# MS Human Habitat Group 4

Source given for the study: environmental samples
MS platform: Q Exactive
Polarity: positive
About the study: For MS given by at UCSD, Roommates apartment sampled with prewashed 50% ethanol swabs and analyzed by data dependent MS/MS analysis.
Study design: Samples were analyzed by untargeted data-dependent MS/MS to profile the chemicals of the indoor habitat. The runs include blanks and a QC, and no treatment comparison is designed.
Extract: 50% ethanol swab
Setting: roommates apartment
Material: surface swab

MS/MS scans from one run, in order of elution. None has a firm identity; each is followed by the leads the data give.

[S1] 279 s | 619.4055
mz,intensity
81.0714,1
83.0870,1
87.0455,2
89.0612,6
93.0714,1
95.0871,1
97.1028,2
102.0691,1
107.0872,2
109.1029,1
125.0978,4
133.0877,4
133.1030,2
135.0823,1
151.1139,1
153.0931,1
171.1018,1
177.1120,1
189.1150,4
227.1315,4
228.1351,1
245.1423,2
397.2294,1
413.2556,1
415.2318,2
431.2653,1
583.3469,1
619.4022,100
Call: Fragments with one fitting formula: 171.1018 C9H15O3+.

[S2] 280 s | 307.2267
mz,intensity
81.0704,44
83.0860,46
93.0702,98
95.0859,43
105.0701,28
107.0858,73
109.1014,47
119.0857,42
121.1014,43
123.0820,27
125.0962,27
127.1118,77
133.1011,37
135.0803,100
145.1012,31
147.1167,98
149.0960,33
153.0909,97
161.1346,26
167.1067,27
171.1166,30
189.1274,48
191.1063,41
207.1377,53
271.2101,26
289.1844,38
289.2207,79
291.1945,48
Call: Ion C19H31O3+, likely [M+H]+ of C19H30O3; structure open. Estimated probability 0.80.
Assigned peaks: 81.0704: C6H9+; 83.0860: C6H11+; 93.0702: C7H9+; 95.0859: C7H11+; 105.0701: C8H9+; 107.0858: C8H11+; 109.1014: C8H13+; 119.0857: C9H11+; 121.1014: C9H13+; 125.0962: C8H13O+; 127.1118: C8H15O+; 135.0803: C9H11O+; 145.1012: C11H13+; 147.1167: C11H15+; 149.0960: C10H13O+; 153.0909: C9H13O2+; 167.1067: C10H15O2+; 189.1274: C13H17O+; 191.1063: C12H15O2+; 207.1377: C13H19O2+; 291.1945: C18H27O3+

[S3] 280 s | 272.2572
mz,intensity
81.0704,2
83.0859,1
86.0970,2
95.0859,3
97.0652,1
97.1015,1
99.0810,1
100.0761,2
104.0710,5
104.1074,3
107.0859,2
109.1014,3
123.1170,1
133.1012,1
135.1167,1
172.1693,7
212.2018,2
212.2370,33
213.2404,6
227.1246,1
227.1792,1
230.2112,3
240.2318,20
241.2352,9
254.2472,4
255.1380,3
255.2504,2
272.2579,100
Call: Tentative composition C16H34NO2+. Estimated probability 0.87.
Assigned peaks: 81.0704: C6H9+; 86.0970: C5H12N+; 95.0859: C7H11+; 97.0652: C6H9O+; 100.0761: C5H10NO+; 104.0710: C4H10NO2+; 104.1074: C5H14NO+; 107.0859: C8H11+; 109.1014: C8H13+; 123.1170: C9H15+; 172.1693: C10H22NO+; 212.2018: C13H26NO+; 212.2370: C14H30N+; 230.2112: C13H28NO2+; 240.2318: C15H30NO+; 254.2472: C16H32NO+; 272.2579: precursor

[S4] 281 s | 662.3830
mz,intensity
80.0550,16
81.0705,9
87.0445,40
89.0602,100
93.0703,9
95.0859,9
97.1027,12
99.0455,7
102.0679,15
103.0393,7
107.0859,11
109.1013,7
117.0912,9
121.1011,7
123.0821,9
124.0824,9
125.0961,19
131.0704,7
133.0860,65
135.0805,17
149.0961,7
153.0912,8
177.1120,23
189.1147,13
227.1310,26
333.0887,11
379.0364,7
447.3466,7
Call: Fragments with one fitting formula: 131.0704 C6H11O3+, 121.1011 C9H13+, 117.0912 C6H13O2+, 109.1013 C8H13+, 107.0859 C8H11+, 103.0393 C4H7O3+, 95.0859 C7H11+, 93.0703 C7H9+, 89.0602 C4H9O2+, 87.0445 C4H7O2+, 81.0705 C6H9+.

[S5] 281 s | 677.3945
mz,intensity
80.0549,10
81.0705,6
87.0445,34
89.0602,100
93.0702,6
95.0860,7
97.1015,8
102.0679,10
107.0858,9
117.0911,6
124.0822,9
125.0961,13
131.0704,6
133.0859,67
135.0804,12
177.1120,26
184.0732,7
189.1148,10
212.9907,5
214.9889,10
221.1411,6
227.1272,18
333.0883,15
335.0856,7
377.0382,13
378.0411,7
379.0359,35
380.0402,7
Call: Fragments with one fitting formula: 131.0704 C6H11O3+, 117.0911 C6H13O2+, 107.0858 C8H11+, 97.1015 C7H13+, 95.0860 C7H11+, 93.0702 C7H9+, 89.0602 C4H9O2+, 87.0445 C4H7O2+, 81.0705 C6H9+.

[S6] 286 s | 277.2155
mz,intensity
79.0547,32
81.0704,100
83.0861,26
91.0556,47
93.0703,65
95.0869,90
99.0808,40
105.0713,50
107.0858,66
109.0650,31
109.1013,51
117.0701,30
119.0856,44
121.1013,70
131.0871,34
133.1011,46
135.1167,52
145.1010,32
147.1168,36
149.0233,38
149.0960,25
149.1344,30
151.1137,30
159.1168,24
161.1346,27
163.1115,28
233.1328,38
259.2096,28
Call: Fragments with one fitting formula: 159.1168 C12H15+, 147.1168 C11H15+, 145.1010 C11H13+, 135.1167 C10H15+, 121.1013 C9H13+, 119.0856 C9H11+, 117.0701 C9H9+, 109.1013 C8H13+, 109.0650 C7H9O+, 107.0858 C8H11+, 99.0808 C6H11O+, 93.0703 C7H9+, 83.0861 C6H11+, 81.0704 C6H9+, 79.0547 C6H7+.

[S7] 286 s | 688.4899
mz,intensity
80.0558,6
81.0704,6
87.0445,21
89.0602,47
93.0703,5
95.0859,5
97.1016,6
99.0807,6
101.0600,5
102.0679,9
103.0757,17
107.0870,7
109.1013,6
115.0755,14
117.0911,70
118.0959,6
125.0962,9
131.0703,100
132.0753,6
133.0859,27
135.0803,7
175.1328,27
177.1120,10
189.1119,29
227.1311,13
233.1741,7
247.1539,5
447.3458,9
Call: Candidate ion formulas, none certain: C37H71NO8P+ 0.83. The first would be C37H70NO8P as [M+H]+. If C37H71NO8P+: main product ions: 447.3458 C28H47O4+, 247.1539 C12H23O5+, 233.1741 C12H25O4+, 189.1119 C9H17O4+, 175.1328 C9H19O3+, 135.0803 C9H11O+, 131.0703 C6H11O3+, 125.0962 C8H13O+, 117.0911 C6H13O2+, 115.0755 C6H11O2+, 109.1013 C8H13+, 103.0757 C5H11O2+, 101.0600 C5H9O2+, 99.0807 C6H11O+, 97.1016 C7H13+, 95.0859 C7H11+, 93.0703 C7H9+, 87.0445 C4H7O2+, 81.0704 C6H9+.

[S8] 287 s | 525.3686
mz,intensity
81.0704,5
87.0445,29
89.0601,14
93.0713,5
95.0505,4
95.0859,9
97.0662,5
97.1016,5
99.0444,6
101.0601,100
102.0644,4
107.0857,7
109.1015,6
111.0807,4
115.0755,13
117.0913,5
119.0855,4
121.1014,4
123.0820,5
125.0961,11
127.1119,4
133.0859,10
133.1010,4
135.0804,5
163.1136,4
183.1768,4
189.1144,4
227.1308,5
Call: Fragments with one fitting formula: 115.0755 C6H11O2+, 109.1015 C8H13+, 107.0857 C8H11+, 101.0601 C5H9O2+, 99.0444 C5H7O2+, 95.0859 C7H11+, 89.0601 C4H9O2+, 87.0445 C4H7O2+, 81.0704 C6H9+.

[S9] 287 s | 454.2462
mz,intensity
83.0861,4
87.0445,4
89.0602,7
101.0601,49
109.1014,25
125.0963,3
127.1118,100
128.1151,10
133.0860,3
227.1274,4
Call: Candidate ion formulas, none certain: C20H40NO8S+ 0.69. If C20H40NO8S+: fragments: 127.1118 C8H15O+, 109.1014 C8H13+, 101.0601 C5H9O2+, 89.0602 C4H9O2+, 87.0445 C4H7O2+.

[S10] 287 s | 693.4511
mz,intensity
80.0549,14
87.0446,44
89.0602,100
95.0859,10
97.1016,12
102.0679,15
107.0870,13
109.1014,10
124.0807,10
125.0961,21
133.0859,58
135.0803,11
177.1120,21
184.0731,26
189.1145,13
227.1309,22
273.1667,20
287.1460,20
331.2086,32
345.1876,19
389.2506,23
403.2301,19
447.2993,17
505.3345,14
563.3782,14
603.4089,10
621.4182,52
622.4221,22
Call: Fragments with one fitting formula: 109.1014 C8H13+, 97.1016 C7H13+, 95.0859 C7H11+, 89.0602 C4H9O2+, 87.0446 C4H7O2+.

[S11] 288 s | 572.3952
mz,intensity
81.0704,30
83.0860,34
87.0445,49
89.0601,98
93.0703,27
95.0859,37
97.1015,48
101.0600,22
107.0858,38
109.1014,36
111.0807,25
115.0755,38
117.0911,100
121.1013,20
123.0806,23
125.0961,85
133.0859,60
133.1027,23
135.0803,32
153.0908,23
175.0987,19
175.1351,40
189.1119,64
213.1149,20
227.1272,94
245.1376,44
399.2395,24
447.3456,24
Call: Fragments with one fitting formula: 123.0806 C8H11O+, 121.1013 C9H13+, 117.0911 C6H13O2+, 115.0755 C6H11O2+, 111.0807 C7H11O+, 109.1014 C8H13+, 107.0858 C8H11+, 101.0600 C5H9O2+, 97.1015 C7H13+, 95.0859 C7H11+, 93.0703 C7H9+, 89.0601 C4H9O2+, 87.0445 C4H7O2+, 83.0860 C6H11+, 81.0704 C6H9+.

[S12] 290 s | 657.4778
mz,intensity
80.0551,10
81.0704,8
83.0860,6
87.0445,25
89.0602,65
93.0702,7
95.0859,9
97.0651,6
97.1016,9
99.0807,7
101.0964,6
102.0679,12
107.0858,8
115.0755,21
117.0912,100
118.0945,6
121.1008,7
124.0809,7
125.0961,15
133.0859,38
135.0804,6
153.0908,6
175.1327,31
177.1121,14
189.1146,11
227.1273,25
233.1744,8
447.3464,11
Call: Tentative composition C33H69O12+. Another ion of the same compound would help confirm this. Estimated probability 0.90.
Assigned peaks: 81.0704: C6H9+; 83.0860: C6H11+; 87.0445: C4H7O2+; 89.0602: C4H9O2+; 93.0702: C7H9+; 95.0859: C7H11+; 97.0651: C6H9O+; 97.1016: C7H13+; 99.0807: C6H11O+; 101.0964: C6H13O+; 107.0858: C8H11+; 115.0755: C6H11O2+; 117.0912: C6H13O2+; 121.1008: C9H13+; 125.0961: C8H13O+; 135.0804: C9H11O+; 153.0908: C9H13O2+; 175.1327: C9H19O3+; 177.1121: C8H17O4+; 227.1273: C12H19O4+; 233.1744: C12H25O4+

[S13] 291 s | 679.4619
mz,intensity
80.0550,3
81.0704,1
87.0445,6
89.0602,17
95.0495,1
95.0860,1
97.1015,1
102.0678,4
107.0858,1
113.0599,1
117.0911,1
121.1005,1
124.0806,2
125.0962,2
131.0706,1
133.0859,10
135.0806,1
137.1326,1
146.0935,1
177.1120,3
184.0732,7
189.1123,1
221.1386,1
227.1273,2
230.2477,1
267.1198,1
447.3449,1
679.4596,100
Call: Fragments with one fitting formula: 137.1326 C10H17+, 135.0806 C9H11O+, 131.0706 C6H11O3+, 125.0962 C8H13O+, 117.0911 C6H13O2+, 113.0599 C6H9O2+, 107.0858 C8H11+, 97.1015 C7H13+, 95.0860 C7H11+, 95.0495 C6H7O+, 89.0602 C4H9O2+, 87.0445 C4H7O2+, 81.0704 C6H9+.

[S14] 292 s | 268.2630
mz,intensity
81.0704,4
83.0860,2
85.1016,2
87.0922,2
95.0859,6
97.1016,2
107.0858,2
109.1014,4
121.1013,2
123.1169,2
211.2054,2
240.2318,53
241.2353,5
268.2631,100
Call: Tentative composition C17H34NO+. Estimated probability 0.79.
Assigned peaks: 81.0704: C6H9+; 85.1016: C6H13+; 95.0859: C7H11+; 109.1014: C8H13+; 240.2318: C15H30NO+; 268.2631: precursor

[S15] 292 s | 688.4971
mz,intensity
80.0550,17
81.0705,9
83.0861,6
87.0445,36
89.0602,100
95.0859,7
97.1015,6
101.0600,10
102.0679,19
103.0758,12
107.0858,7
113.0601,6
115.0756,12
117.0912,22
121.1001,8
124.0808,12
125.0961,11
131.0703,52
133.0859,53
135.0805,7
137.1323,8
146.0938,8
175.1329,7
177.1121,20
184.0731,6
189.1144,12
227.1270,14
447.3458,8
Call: Fragments with one fitting formula: 137.1323 C10H17+, 117.0912 C6H13O2+, 115.0756 C6H11O2+, 113.0601 C6H9O2+, 107.0858 C8H11+, 103.0758 C5H11O2+, 101.0600 C5H9O2+, 97.1015 C7H13+, 95.0859 C7H11+, 89.0602 C4H9O2+, 87.0445 C4H7O2+, 83.0861 C6H11+, 81.0705 C6H9+. Candidate ion formulas, none certain: C37H70NO10+ 0.35.
